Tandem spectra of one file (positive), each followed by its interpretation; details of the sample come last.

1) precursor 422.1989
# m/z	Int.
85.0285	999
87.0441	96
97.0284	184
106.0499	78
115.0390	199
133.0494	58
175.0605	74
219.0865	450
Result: Low-mass fragments fit 115.0390 C5H7O3+, 106.0499 C3H8NO3+, 97.0284 C5H5O2+, 87.0441 C4H7O2+, 85.0285 C4H5O2+. No formula scored well. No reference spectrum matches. tR 2.5 min.

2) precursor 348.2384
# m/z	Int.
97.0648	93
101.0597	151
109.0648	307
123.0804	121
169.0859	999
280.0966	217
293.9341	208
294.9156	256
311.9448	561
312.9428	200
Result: Best ion formula, uncertain: C17H34NO6+. Estimated probability 0.83. tR 3.1 min.
Peak assignments: 169.0859: C9H13O3+ | 109.0648: C7H9O+ | 101.0597: C5H9O2+ | 97.0648: C6H9O+

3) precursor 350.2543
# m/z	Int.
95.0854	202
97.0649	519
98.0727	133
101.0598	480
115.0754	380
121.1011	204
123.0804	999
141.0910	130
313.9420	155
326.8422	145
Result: Best ion formula, uncertain: C17H36NO6+. The call may need more than this one scan. Estimated probability 0.55. tR 2.9 min.
Peak assignments: 141.0910: C8H13O2+ | 115.0754: C6H11O2+ | 101.0598: C5H9O2+ | 97.0649: C6H9O+ | 95.0854: C7H11+

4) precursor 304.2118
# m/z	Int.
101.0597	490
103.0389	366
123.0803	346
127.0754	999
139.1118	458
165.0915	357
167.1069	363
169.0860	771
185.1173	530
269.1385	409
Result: Best ion formula, uncertain: C15H30NO5+. Estimated probability 0.64. tR 2.8 min.
Peak assignments: 185.1173: C10H17O3+ | 167.1069: C10H15O2+ | 165.0915: C10H13O2+ | 139.1118: C9H15O+ | 127.0754: C7H11O2+ | 103.0389: C4H7O3+ | 101.0597: C5H9O2+

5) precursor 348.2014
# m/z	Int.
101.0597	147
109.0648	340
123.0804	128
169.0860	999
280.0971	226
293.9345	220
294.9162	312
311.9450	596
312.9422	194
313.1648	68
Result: Best ion formula, uncertain: C16H30NO7+. Estimated probability 0.77. tR 3.0 min.
Peak assignments: 313.1648: C16H25O6+ (loss of H2O + NH3) | 169.0860: C9H13O3+ | 109.0648: C7H9O+ | 101.0597: C5H9O2+

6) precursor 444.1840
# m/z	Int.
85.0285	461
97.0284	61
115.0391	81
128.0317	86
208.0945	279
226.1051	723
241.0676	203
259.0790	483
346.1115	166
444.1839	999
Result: C18H31NNaO10+; most likely C18H31NO10 as [M+Na]+. No structure assigned. Estimated probability 0.78. tR 2.9 min.
Peak assignments: 444.1839: precursor | 346.1115: C12H21NNaO9+ (loss of C6H10O) | 259.0790: C9H16NaO7+ | 241.0676: C9H14NaO6+ | 226.1051: C9H17NNaO4+ | 208.0945: C9H15NNaO3+ | 128.0317: C3H7NNaO3+ | 115.0391: C5H7O3+ | 97.0284: C5H5O2+ | 85.0285: C4H5O2+

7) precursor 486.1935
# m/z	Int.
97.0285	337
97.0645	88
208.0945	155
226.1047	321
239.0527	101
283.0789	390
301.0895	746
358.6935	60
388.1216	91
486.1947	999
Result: Low-mass fragments fit 97.0645 C6H9O+, 97.0285 C5H5O2+. Ranked ion formulas (unconfirmed): C20H33NNaO11+ (score 0.39, explains 89%). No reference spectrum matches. tR 2.6 min.

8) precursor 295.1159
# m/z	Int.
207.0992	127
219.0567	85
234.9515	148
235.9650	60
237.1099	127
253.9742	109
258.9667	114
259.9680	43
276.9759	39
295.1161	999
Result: Best ion formula, uncertain: C13H20NaO6+. A better scan would help confirm this. tR 2.8 min.

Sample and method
Mass spectrometer: Q Exactive
This injection: method: C18 reverse phase, Q Exactive, positive ESI; run type: pooled QC
Study: Lab ETNP 2017 and 2018
Repository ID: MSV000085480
